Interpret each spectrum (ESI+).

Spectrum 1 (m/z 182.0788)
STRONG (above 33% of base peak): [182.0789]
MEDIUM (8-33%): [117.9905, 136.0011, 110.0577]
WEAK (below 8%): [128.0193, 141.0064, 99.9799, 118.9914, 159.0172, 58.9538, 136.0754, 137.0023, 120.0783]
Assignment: C7H13NNaO3+; most likely C7H13NO3 as [M+Na]+. No structure assigned. Observed at 16 s.

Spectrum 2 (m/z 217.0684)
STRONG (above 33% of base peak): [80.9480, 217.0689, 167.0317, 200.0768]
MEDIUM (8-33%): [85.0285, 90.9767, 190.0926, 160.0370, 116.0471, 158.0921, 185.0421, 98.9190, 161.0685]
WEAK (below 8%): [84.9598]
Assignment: C7H14NaO6+; most likely C7H14O6 as [M+Na]+. No structure assigned. Observed at 16 s.

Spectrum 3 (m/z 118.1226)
STRONG (above 33% of base peak): [118.1227 [C6H16NO+ precursor]]
MEDIUM (8-33%): [58.9538, 60.0812 [C3H10N+ (C3H6O lost)], 59.0734, 58.0656 [C3H8N+ (C3H8O lost)], 59.0496 [C3H7O+ (C3H9N lost)], 72.0811 [C4H10N+ (C2H6O lost)]]
WEAK (below 8%): [100.0243, 105.0034, 116.0632, 59.9546, 115.0115, 99.9800, 76.9641]
Assignment: Ion formula C6H16NO+; adduct and structure open. Likely class: Organonitrogen compounds. Confidence 1.00. Observed at 16 s.
Ranked candidates for C6H16NO [M]+: 2-methylcholine, CC(O)C[N+](C)(C)C: 0.22; 3-hydroxypropyl(trimethyl)azanium, C[N+](C)(C)CCCO: 0.17; something else: 0.61

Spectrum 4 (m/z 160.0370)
STRONG (above 33% of base peak): [116.0471 [C6H7NNa+ (CO2 lost)]]
MEDIUM (8-33%): [117.9904 [C4HNNaO2+ (C3H6 lost)], 160.0371 [C7H7NNaO2+ precursor], 119.9877, 136.0011]
WEAK (below 8%): [137.9982, 118.9914]
Assignment: C7H7NNaO2+; most likely C7H7NO2 as [M+Na]+. No structure assigned. Another ion of the same compound would help confirm this. Confidence 0.74. Observed at 17 s.

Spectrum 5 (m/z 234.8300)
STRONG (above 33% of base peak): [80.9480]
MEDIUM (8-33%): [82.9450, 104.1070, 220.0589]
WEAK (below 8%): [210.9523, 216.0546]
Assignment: Reads as inorganic or metal-containing ion. Confidence 0.80. Observed at 17 s.

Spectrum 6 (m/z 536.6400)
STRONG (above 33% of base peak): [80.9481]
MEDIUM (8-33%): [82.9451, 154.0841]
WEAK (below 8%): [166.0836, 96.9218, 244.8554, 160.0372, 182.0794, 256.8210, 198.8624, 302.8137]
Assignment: Reads as inorganic or metal-containing ion. Confidence 0.80. Observed at 18 s.

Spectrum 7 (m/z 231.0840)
STRONG (above 33% of base peak): [231.0841 [C8H16NaO6+ precursor], 167.0317, 208.0588]
MEDIUM (8-33%): [199.0578 [C7H12NaO5+ (CH4O lost)], 208.9550]
WEAK (below 8%): [213.0738 [C8H14NaO5+ (H2O lost)], 226.0696, 185.0294, 84.9598, 203.0403, 157.0347, 80.9480, 209.0600]
Assignment: C8H16NaO6+; most likely C8H16O6 as [M+Na]+. No structure assigned. This scan alone may not settle the call. Confidence 0.72. Observed at 18 s.
Ranked candidates for C8H16O6 [M+Na]+: Eleutheroside C, CCOC1OC(CO)C(O)C(O)C1O: 0.28; Ethyl alpha-fructofuranoside, CCOC1(CO)OC(CO)C(O)C1O: 0.07; something else: 0.65

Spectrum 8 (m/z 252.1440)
STRONG (above 33% of base peak): [104.1070 [C5H14NO+], 252.1441 [C10H22NO6+ precursor]]
MEDIUM (8-33%): [132.1020 [C6H14NO2+], 80.9480]
WEAK (below 8%): [82.9450, 136.0619]
Assignment: C10H22NO6+; most likely C10H22NO6 as [M]+. No structure assigned. Confidence 0.78. Observed at 19 s.
Ranked candidates for C10H22NO6 [M]+: C[N+](C)(C)CCOC(=O)C(O)C(O)C(O)CO (in silico): 0.20; something else: 0.80

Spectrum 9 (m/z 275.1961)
STRONG (above 33% of base peak): [144.1020 [C7H14NO2+], 132.1020 [C6H14NO2+]]
MEDIUM (8-33%): [80.9480]
WEAK (below 8%): [145.1054]
Assignment: Tentative composition C13H27N2O4+. Likely class: Carboxylic acids and derivatives. Confidence 0.55. Observed at 19 s.

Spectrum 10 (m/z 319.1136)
STRONG (above 33% of base peak): [319.1136 [C12H19N2O8+ precursor]]
MEDIUM (8-33%): [216.1107, 176.1283, 260.1002 [C10H16N2O6+•]]
WEAK (below 8%): [167.0816 [C8H11N2O2+], 271.0922 [C11H15N2O6+ (CH4O2 lost)], 304.0898 [C11H16N2O8+•], 80.9480, 225.0871 [C10H13N2O4+ (C2H6O4 lost)], 162.1126 [C7H16NO3+], 211.0711 [C9H11N2O4+], 255.0615 [C10H11N2O6+ (C2H8O2 lost)], 82.9451, 198.0764 [C9H12NO4+]]
Assignment: C12H19N2O8+; most likely C12H18N2O8 as [M+H]+. No structure assigned. Likely class: Carboxylic acids and derivatives. Confidence 0.83. Observed at 20 s.
Ranked candidates for C12H18N2O8 [M+H]+: COC1=C(NC(O)C(=O)O)CC(O)(CO)CC1=NCC(=O)O: 0.31; something else: 0.69

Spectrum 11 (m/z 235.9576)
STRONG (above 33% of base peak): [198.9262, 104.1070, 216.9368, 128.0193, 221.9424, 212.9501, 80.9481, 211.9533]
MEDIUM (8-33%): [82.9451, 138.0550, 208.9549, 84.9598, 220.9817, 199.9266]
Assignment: Reads as inorganic or metal-containing ion. Confidence 0.80. Observed at 20 s.

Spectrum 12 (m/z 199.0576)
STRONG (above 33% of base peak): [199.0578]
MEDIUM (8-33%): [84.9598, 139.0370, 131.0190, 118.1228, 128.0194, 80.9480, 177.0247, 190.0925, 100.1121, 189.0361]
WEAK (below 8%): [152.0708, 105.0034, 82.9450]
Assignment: Neutral losses: C2H4O2 to 139.0370. No confident formula. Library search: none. Observed at 21 s.

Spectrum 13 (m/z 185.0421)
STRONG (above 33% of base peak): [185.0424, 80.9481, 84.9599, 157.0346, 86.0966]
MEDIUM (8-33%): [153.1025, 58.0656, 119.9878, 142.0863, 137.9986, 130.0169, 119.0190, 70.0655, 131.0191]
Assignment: No confident formula. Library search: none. Observed at 21 s.

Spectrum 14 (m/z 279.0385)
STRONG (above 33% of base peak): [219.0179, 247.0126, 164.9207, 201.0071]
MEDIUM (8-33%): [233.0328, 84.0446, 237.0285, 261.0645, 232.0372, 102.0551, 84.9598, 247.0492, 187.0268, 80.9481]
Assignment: Neutral losses: CH4O to 247.0126, C2H2O to 237.0285, CH2O2 to 233.0328, C2H4O2 to 219.0179. By mass alone: 102.0551 C4H8NO2+, 84.0446 C4H6NO+. Commonly read as 84.0446 (glutamate or glutamine fragment), though other structures fit. No confident formula. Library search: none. Observed at 21 s.

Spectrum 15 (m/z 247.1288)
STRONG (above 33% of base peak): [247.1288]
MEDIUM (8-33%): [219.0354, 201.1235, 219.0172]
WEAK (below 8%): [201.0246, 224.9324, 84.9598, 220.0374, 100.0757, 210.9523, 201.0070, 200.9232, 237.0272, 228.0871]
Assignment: Ion formula C10H19N2O5+; adduct and structure open. This scan alone may not settle the call. Observed at 21 s.

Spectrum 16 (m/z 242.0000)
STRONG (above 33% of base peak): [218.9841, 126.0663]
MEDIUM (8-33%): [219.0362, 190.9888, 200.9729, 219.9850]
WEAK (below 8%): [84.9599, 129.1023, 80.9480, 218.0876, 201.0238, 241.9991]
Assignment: Reads as inorganic or metal-containing ion. This scan alone may not settle the call. Confidence 0.78. Observed at 22 s.

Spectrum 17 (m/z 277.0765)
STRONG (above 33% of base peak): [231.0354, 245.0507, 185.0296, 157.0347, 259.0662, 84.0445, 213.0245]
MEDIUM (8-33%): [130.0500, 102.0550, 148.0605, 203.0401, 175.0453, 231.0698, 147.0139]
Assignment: Neutral losses: H2O to 259.0662, CH4O to 245.0507, C2H6O to 231.0354. By mass alone: 84.0445 C4H6NO+. Commonly read as 84.0445 (glutamate or glutamine fragment), though other structures fit. Candidate ion formulas, none certain: C10H18N2O3PS+ (78% of fragment height). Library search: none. Observed at 22 s.

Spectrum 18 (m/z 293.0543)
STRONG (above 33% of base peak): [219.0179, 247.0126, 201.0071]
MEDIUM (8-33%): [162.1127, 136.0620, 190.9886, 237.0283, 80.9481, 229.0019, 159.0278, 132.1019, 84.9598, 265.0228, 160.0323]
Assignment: Neutral losses: C2H4 to 265.0228, C2H6O to 247.0126. No confident formula. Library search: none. Observed at 22 s.

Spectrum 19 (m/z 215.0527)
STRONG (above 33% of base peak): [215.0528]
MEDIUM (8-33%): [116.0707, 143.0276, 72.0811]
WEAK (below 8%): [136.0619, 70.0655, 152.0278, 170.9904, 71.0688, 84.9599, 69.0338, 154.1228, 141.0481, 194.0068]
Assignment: By mass alone: 136.0619 C5H6N5+, 69.0338 C4H5O+. Commonly read as 136.0619 (protonated adenine), though other structures fit. No confident formula. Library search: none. Observed at 23 s.

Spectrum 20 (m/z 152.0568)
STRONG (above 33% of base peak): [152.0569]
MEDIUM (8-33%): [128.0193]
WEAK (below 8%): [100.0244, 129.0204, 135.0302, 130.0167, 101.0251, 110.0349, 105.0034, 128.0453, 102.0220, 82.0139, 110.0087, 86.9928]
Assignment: Ion formula C5H6N5O+; adduct and structure open. Observed at 23 s.

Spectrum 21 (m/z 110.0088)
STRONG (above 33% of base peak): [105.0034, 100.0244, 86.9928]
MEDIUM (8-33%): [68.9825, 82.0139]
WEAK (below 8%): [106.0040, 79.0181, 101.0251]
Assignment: Reads as magnesium adduct ion (MgC3H4NO2+). Confidence 0.96. Observed at 24 s.

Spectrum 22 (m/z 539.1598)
STRONG (above 33% of base peak): [539.1581 [C20H28N4NaO12+ precursor]]
MEDIUM (8-33%): [263.0634, 192.0630 [C8H11NNaO3+], 281.0745, 152.0318 [C5H7NNaO3+], 321.1052, 450.1493, 211.0929 [C6H15N2O6+], 410.1161 [C15H21N3NaO9+], 303.0946]
WEAK (below 8%): [219.0742 [C9H12N2NaO3+], 236.0530 [C9H11NNaO5+], 275.1001, 253.1037]
Assignment: Tentative composition C20H28N4NaO12+. Confidence 0.66. Observed at 25 s.

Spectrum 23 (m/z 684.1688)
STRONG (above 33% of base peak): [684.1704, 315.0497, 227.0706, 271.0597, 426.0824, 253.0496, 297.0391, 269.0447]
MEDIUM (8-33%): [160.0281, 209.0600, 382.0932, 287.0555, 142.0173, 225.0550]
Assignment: Candidate ion formulas, none certain: C29H35NO16P+ (100% of fragment height). Assuming C29H35NO16P+: assigned ions: 426.0824 C21H16NO9+, 382.0932 C20H16NO7+, 315.0497 C16H11O7+, 297.0391 C16H9O6+, 287.0555 C15H11O6+, 271.0597 C15H11O5+, 269.0447 C15H9O5+, 253.0496 C15H9O4+, 227.0706 C14H11O3+, 225.0550 C14H9O3+, 209.0600 C14H9O2+. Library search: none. Observed at 25 s.

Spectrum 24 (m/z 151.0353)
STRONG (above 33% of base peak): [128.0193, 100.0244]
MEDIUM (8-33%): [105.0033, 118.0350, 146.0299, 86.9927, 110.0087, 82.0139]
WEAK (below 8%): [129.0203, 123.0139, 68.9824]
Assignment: Reads as magnesium adduct ion (MgC5H7N2O2+). Confidence 0.79. Observed at 27 s.

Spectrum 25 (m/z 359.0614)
STRONG (above 33% of base peak): [81.0337 [C5H5O+], 247.0689, 359.0616 [C11H17N2NaO8P+ precursor], 215.0081, 134.9818 [CH5NaO4P+]]
MEDIUM (8-33%): [149.0323 [C5H6N2NaO2+], 233.0186, 127.0502 [C5H7N2O2+], 147.0764 [C5H11N2O3+], 86.0965 [C5H12N+], 166.0841 [C7H13NNaO2+], 130.0500 [C5H8NO3+]]
WEAK (below 8%): [69.0338 [C4H5O+], 225.0874 [C10H13N2O4+]]
Assignment: C11H17N2NaO8P+; most likely C11H17N2O8P as [M+Na]+. No structure assigned. Confidence 0.93. Observed at 27 s.
Ranked candidates for C11H17N2O8P [M+Na]+: COP(=O)(O)OC1CC(n2cc(C)c(=O)[nH]c2=O)OC1CO: 0.18; Cc1cn(C2CC(O)C(C)(OCP(=O)(O)O)O2)c(=O)[nH]c1=O: 0.04; something else: 0.78

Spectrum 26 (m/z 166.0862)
STRONG (above 33% of base peak): [120.0809 [C8H10N+ phenylalanine immonium], 166.0857 [C9H12NO2+ precursor], 84.9598]
MEDIUM (8-33%): [102.9703]
WEAK (below 8%): [121.0837]
Assignment: [M+H]+ of C9H11NO2, probably Phenylalanine, NC(Cc1ccccc1)C(=O)O. Confidence 0.83. Observed at 27 s.
Ranked candidates for C9H11NO2 [M+H]+: Phenylalanine, NC(Cc1ccccc1)C(=O)O: 0.83; something else: 0.17

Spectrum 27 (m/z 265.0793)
STRONG (above 33% of base peak): [265.0793 [C10H14N2NaO5+ precursor], 149.0323 [C5H6N2NaO2+]]
MEDIUM (8-33%): [218.9838, 72.0810 [C4H10N+], 132.1020]
WEAK (below 8%): [139.0364 [C5H8NaO3+], 144.0658 [C6H10NO3+], 162.0913, 84.0807 [C5H10N+], 86.0966 [C5H12N+], 88.1121, 133.1054, 70.0654 [C4H8N+], 90.0549 [C3H8NO2+]]
Assignment: [M+Na]+ of C10H14N2O5; probably Thymidine, Cc1cn(C2CC(O)C(CO)O2)c(=O)[nH]c1=O or a near isomer. Likely class: Pyrimidine nucleosides. Confidence 0.70. Observed at 28 s.
Ranked candidates for C10H14N2O5 [M+Na]+: Thymidine, Cc1cn(C2CC(O)C(CO)O2)c(=O)[nH]c1=O: 0.46; Cc1cn(C2OCC(O)C2CO)c(=O)nc1O: 0.04; something else: 0.50

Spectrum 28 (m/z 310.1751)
STRONG (above 33% of base peak): [213.1235 [C10H17N2O3+ (C5H7NO lost)], 70.0655 [C4H8N+], 310.1753 [C15H24N3O4+ precursor], 132.1020 [C6H14NO2+]]
MEDIUM (8-33%): [213.0358, 88.1121 [C5H14N+], 126.0550 [C6H8NO2+], 116.0707 [C5H10NO2+], 98.0601 [C5H8NO+], 195.1129 [C10H15N2O2+], 292.0808, 117.0547 [C5H9O3+], 239.0516, 203.0520]
Assignment: Tentative composition C15H24N3O4+. Confidence 0.59. Observed at 28 s.
Ranked candidates for C15H23N3O4 [M+H]+: Pro-Pro-Pro, O=C(O)C1CCCN1C(=O)C1CCCN1C(=O)C1CCCN1: 0.38; CC=C(NC(=O)C1CCCN1C(=O)C1CCCN1)C(=O)OC (in silico): 0.03; something else: 0.59

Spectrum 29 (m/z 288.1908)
STRONG (above 33% of base peak): [86.0965 [C5H12N+], 72.0811 [C4H10N+], 202.0646, 185.1649 [C10H21N2O+], 143.0275, 171.1492 [C9H19N2O+]]
MEDIUM (8-33%): [169.0794, 88.1122 [C5H14N+], 213.1598 [C11H21N2O2+ (C2H5NO2 lost)], 144.1022 [C7H14NO2+], 170.0385, 175.1071 [C7H15N2O3+], 199.1441 [C10H19N2O2+ (C3H7NO2 lost)], 87.9771]
Assignment: C13H26N3O4+; most likely C13H25N3O4 as [M+H]+. No structure assigned. This scan alone may not settle the call. Confidence 0.78. Observed at 29 s.
Ranked candidates for C13H25N3O4 [M+H]+: Ile-Val-Gly, CCC(C)C(N)C(=O)NC(C(=O)NCC(=O)O)C(C)C: 0.31; Val-Ile-Gly, CCC(C)C(NC(=O)C(N)C(C)C)C(=O)NCC(=O)O: 0.03; something else: 0.66

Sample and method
Source given for the study: environmental samples
MS platform: Q Exactive
Preparation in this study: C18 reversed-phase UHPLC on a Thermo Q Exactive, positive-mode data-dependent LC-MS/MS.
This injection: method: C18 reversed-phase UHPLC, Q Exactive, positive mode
Title: EMP 500 Metabolomics
Tags: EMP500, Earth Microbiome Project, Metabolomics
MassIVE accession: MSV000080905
